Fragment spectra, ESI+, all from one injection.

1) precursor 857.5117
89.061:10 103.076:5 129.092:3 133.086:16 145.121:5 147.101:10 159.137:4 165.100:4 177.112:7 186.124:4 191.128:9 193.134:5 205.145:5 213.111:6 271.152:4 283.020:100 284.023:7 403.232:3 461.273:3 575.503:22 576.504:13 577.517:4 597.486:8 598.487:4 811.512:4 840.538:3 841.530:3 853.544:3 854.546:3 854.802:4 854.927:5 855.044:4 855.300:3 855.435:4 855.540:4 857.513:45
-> C43H79NaO13P+; most likely C43H79O13P as [M+Na]+. No structure assigned. Class: Glycerophospholipids. This scan alone may not settle the call. Elutes at 13.1 min.
Peak assignments: 89.061 C4H9O2+; 103.076 C5H11O2+; 133.086 C6H13O3+; 147.101 C7H15O3+; 177.112 C8H17O4+; 191.128 C9H19O4+; 213.111 C9H18NaO4+; 283.020 C6H13NaO9P+; 577.517 C35H70NaO4+; 857.513 precursor

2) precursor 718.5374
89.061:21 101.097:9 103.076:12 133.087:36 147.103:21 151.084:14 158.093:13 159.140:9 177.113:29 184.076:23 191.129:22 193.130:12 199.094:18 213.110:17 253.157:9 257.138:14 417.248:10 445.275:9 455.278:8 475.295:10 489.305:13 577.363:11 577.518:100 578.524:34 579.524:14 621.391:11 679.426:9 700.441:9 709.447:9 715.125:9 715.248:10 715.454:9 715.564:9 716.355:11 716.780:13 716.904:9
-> Ion formula probably C39H77NO8P+. Elutes at 13.1 min.

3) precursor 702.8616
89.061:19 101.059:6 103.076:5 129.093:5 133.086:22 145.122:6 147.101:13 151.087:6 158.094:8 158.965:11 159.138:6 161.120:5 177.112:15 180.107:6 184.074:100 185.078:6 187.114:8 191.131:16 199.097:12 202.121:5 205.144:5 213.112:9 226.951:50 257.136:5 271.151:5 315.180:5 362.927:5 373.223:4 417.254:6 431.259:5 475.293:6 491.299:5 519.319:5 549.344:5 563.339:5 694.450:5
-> Small ions: 151.087 C8H11N2O+, 133.086 C6H13O3+, 89.061 C4H9O2+. No formula scored well. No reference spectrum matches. Elutes at 13.2 min.

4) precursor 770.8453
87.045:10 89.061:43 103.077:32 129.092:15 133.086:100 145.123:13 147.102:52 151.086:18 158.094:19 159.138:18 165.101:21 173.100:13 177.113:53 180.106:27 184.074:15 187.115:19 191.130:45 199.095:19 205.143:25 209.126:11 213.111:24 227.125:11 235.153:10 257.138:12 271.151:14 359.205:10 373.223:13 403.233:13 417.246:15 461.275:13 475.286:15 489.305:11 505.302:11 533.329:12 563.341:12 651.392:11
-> Small ions: 147.102 C7H15O3+, 145.123 C8H17O2+, 133.086 C6H13O3+, 129.092 C7H13O2+, 87.045 C4H7O2+. No formula scored well. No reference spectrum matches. Elutes at 13.2 min.

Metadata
Source given for the study: food metagenome
MS platform: maXis
Preparation in this study: Standard ethanol extraction; C18 reversed-phase UHPLC on a Bruker maXis Impact, positive-mode LC-MS/MS.
Run details: material: Herb salt, large amount; extract: ethanol; method: C18 RP-UHPLC, positive mode, maXis Impact
Project: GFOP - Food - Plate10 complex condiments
